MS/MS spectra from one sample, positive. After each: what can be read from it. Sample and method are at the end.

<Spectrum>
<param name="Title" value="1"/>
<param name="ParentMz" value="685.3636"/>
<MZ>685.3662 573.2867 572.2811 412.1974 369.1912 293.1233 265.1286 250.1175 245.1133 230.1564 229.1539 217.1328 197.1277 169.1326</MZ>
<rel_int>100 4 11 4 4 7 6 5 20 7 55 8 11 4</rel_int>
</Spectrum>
By mass alone: 169.1326 C9H17N2O+. Formula: undetermined. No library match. Retention time: 4.9 min.

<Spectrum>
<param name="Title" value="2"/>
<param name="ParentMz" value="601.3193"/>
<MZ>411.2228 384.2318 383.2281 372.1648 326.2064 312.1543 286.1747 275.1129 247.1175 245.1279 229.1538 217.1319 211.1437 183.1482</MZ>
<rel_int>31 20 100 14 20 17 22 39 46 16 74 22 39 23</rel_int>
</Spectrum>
Formula: undetermined. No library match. Retention time: 6.1 min.

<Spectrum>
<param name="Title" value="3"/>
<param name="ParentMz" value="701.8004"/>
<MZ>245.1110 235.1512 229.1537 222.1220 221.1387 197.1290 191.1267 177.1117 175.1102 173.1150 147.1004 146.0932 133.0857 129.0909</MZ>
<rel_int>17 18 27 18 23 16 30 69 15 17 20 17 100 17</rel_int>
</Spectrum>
By mass alone: 133.0857 C6H13O3+, 129.0909 C7H13O2+. Possible markers: 133.0857 (polyethylene glycol unit). Formula: undetermined. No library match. Retention time: 6.7 min.

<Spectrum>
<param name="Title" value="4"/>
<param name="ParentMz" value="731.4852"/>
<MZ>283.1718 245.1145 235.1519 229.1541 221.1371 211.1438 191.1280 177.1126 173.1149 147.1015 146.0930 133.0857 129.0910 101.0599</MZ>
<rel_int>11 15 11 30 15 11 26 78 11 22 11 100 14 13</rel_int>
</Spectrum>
By mass alone: 147.1015 C7H15O3+, 133.0857 C6H13O3+, 129.0910 C7H13O2+, 101.0599 C5H9O2+. Possible markers: 133.0857 (polyethylene glycol unit). Formula: undetermined. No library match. Retention time: 6.7 min.

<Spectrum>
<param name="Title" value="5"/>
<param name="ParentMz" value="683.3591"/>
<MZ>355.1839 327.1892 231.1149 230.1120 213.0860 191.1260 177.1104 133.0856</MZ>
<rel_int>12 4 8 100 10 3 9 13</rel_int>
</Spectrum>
By mass alone: 133.0856 C6H13O3+. Formula: undetermined. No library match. Retention time: 6.9 min.

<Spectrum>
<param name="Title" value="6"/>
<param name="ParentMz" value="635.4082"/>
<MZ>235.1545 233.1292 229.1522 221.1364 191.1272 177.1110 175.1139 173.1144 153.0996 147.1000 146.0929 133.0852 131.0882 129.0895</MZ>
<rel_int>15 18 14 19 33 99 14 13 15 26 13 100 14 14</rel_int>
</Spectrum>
By mass alone: 133.0852 C6H13O3+. Possible markers: 133.0852 (polyethylene glycol unit). Formula: undetermined. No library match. Retention time: 6.9 min.

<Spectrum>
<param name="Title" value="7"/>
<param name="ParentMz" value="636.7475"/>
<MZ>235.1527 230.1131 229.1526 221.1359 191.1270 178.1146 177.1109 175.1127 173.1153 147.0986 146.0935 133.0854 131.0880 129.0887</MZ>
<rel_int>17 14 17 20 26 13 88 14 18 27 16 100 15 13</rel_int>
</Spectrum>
By mass alone: 133.0854 C6H13O3+. Possible markers: 133.0854 (polyethylene glycol unit). Formula: undetermined. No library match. Retention time: 6.9 min.

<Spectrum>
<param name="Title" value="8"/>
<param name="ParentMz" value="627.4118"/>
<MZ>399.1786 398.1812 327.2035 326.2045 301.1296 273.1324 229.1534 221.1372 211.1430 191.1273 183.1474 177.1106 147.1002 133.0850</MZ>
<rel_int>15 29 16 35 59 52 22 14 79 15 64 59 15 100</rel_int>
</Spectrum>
Formula: undetermined. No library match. Retention time: 6.9 min.

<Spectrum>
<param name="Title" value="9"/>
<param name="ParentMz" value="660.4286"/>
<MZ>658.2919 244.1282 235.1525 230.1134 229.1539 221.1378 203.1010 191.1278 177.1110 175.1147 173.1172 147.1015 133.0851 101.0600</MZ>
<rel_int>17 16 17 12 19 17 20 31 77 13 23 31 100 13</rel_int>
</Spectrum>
By mass alone: 173.1172 C9H17O3+, 147.1015 C7H15O3+, 133.0851 C6H13O3+, 101.0600 C5H9O2+. Possible markers: 133.0851 (polyethylene glycol unit). Formula: undetermined. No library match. Retention time: 7.2 min.

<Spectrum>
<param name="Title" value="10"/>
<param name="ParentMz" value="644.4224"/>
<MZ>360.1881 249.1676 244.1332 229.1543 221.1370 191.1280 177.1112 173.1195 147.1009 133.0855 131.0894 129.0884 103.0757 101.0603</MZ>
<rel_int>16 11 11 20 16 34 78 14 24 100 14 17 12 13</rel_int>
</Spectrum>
Ion formula probably C30H62NO13+. The call may need more than this one scan. Retention time: 7.2 min.
Annotated peaks: 101.0603 C5H9O2+ | 103.0757 C5H11O2+ | 133.0855 C6H13O3+ | 147.1009 C7H15O3+ | 173.1195 C12H15N+• | 177.1112 C8H17O4+ | 191.1280 C9H19O4+ | 221.1370 C10H21O5+ | 244.1332 C15H18NO2+
Structure candidates for C30H58O13 [M+NH4]+, most likely first: CCCCCCCCCC(=O)OCCOCCOCCOCCOCCOCCOCCOCCOCCOCC(=O)O (42%) | not listed (58%)

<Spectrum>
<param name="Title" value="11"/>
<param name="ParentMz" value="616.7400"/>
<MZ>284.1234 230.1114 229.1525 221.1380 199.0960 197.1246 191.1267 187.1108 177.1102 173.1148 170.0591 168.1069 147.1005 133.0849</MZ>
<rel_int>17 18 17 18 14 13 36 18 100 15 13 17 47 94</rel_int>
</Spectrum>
Formula: undetermined. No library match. Retention time: 7.3 min.

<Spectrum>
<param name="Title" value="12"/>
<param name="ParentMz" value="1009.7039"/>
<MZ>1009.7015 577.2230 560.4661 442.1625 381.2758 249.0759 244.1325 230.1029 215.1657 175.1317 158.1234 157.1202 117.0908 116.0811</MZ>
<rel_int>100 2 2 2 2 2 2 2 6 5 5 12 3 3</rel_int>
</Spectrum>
By mass alone: 117.0908 C6H13O2+, 116.0811 C4H10N3O+. Formula: undetermined. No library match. Retention time: 10.0 min.

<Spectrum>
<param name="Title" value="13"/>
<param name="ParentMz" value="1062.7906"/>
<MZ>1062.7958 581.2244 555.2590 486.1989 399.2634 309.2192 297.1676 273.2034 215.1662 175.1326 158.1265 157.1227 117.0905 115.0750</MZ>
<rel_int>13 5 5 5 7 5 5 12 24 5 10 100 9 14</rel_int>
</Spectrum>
By mass alone: 117.0905 C6H13O2+, 115.0750 C6H11O2+. Formula: undetermined. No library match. Retention time: 10.2 min.

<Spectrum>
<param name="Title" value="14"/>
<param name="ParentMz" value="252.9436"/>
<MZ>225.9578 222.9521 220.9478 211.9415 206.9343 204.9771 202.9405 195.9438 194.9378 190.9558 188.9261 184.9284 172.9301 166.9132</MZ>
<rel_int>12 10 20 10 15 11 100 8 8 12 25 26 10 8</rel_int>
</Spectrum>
Likely inorganic or metal-containing ion. Retention time: 13.6 min.

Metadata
Organism: Staphylococcus aureus
Acquired on: maXis
Preparation in this study: Supernatant adsorbed on XAD16 resin (4 h shaking), eluted with methanol, freeze-dried, resuspended; UPLC C18 (Kinetex 50x2.1 mm), maXis Q-TOF, ESI positive.
Run details: setting: anaerobic culture; strain: JE2; medium: BHI liquid medium; method: C18 reversed phase, ESI positive, maXis Q-TOF; treatment: monoculture; material: culture supernatant XAD16 extract
Title: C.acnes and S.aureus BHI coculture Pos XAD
